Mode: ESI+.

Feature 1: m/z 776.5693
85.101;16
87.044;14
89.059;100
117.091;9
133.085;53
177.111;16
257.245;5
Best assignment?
Low-mass fragments fit 133.085 C6H13O3+, 117.091 C6H13O2+, 89.059 C4H9O2+, 87.044 C4H7O2+, 85.101 C6H13+. No formula scored well. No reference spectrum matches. tR 645 s.

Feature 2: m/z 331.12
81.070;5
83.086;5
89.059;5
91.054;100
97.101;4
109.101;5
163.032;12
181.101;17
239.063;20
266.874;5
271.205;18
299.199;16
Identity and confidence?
Low-mass fragments fit 91.054 C7H7+, 83.086 C6H11+. No formula scored well. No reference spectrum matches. tR 649 s.

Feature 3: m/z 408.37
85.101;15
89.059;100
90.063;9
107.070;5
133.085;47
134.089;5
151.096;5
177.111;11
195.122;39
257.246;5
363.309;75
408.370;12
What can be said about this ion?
Low-mass fragments fit 151.096 C6H15O4+, 133.085 C6H13O3+, 89.059 C4H9O2+, 85.101 C6H13+. No formula scored well. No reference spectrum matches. tR 653 s.

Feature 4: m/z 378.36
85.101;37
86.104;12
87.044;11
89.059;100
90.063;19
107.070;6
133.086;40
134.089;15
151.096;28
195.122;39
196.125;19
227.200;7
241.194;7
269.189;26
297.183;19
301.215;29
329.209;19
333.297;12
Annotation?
Low-mass fragments fit 151.096 C6H15O4+, 133.086 C6H13O3+, 107.070 C4H11O3+, 89.059 C4H9O2+, 87.044 C4H7O2+, 85.101 C6H13+. No formula scored well. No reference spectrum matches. tR 655 s.

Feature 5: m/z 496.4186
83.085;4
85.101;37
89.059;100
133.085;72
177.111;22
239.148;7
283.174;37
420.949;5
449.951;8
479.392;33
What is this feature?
Low-mass fragments fit 133.085 C6H13O3+, 89.059 C4H9O2+, 85.101 C6H13+. No formula scored well. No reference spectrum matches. tR 658 s.

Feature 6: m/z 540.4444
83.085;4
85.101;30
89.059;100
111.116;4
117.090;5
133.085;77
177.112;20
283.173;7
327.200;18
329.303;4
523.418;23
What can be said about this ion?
Low-mass fragments fit 133.085 C6H13O3+, 117.090 C6H13O2+, 89.059 C4H9O2+, 85.101 C6H13+. No formula scored well. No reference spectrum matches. tR 659 s.

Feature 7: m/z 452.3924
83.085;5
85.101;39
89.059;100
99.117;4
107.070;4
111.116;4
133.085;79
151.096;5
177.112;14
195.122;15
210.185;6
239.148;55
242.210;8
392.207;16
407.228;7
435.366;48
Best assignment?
Low-mass fragments fit 151.096 C6H15O4+, 133.085 C6H13O3+, 89.059 C4H9O2+, 85.101 C6H13+, 83.085 C6H11+. No formula scored well. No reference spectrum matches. tR 660 s.

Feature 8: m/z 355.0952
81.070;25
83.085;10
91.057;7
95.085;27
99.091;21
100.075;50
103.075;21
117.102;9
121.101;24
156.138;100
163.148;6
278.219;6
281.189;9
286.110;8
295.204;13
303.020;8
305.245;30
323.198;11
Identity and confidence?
Low-mass fragments fit 121.101 C9H13+, 117.102 C5H13N2O+, 103.075 C5H11O2+, 100.075 C5H10NO+, 99.091 C5H11N2+, 95.085 C7H11+, 83.085 C6H11+, 81.070 C6H9+. No formula scored well. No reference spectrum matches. tR 663 s.

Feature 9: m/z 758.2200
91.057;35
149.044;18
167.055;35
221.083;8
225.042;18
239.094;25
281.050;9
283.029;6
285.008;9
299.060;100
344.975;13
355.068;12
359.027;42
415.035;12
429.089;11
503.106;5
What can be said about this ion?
Likely siloxane background ion. Estimated probability 0.95. tR 663 s.

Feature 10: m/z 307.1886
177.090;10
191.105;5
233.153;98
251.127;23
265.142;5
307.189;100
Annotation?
No formula scored well. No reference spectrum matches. tR 664 s.

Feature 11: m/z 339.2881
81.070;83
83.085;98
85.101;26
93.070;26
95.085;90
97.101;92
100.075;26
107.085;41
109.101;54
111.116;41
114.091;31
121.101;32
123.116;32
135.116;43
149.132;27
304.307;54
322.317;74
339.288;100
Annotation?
Low-mass fragments fit 149.132 C11H17+, 135.116 C10H15+, 123.116 C9H15+, 121.101 C9H13+, 114.091 C6H12NO+, 111.116 C8H15+, 109.101 C8H13+, 107.085 C8H11+, 100.075 C5H10NO+, 97.101 C7H13+, 95.085 C7H11+, 93.070 C7H9+, 85.101 C6H13+, 83.085 C6H11+, 81.070 C6H9+. No formula scored well. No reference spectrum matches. tR 668 s.

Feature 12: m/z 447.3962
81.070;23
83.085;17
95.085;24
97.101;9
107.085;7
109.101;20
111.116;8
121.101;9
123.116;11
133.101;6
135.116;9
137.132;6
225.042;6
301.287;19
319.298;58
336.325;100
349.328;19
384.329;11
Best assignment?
Low-mass fragments fit 137.132 C10H17+, 135.116 C10H15+, 133.101 C10H13+, 123.116 C9H15+, 121.101 C9H13+, 111.116 C8H15+, 109.101 C8H13+, 107.085 C8H11+, 97.101 C7H13+, 95.085 C7H11+, 83.085 C6H11+, 81.070 C6H9+. No formula scored well. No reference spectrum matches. tR 674 s.

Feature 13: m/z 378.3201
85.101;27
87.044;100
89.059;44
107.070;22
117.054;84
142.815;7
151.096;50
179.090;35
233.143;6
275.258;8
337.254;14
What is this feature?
Low-mass fragments fit 151.096 C6H15O4+, 117.054 C5H9O3+, 107.070 C4H11O3+, 89.059 C4H9O2+, 87.044 C4H7O2+, 85.101 C6H13+. No formula scored well. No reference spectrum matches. tR 674 s.

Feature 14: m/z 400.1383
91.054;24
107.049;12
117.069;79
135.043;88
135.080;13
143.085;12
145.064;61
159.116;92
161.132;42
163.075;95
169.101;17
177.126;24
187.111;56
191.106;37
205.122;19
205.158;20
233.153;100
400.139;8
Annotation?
Low-mass fragments fit 169.101 C13H13+, 161.132 C12H17+, 159.116 C12H15+, 143.085 C11H11+, 135.080 C9H11O+, 117.069 C9H9+, 107.049 C7H7O+, 91.054 C7H7+. No formula scored well. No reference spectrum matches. tR 676 s.

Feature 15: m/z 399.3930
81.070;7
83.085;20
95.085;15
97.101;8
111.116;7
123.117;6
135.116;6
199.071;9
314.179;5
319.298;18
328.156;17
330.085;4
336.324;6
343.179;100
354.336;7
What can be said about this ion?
Low-mass fragments fit 135.116 C10H15+, 123.117 C9H15+, 111.116 C8H15+, 97.101 C7H13+, 95.085 C7H11+, 83.085 C6H11+, 81.070 C6H9+. No formula scored well. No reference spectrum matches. tR 679 s.

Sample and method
Source given for the study: environmental samples
MS platform: Q Exactive
Preparation in this study: Soil water solid phase extraction (PPL), eluted with methanol; reverse phase C18 LC-MS/MS, Q Exactive, positive electrospray.
Extract: solid phase extraction (PPL), methanol
Method: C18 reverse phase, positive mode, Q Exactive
Material: soil dissolved organic matter
Setting: Amazon rain-forest soil
Title: Soil DOM
Accession: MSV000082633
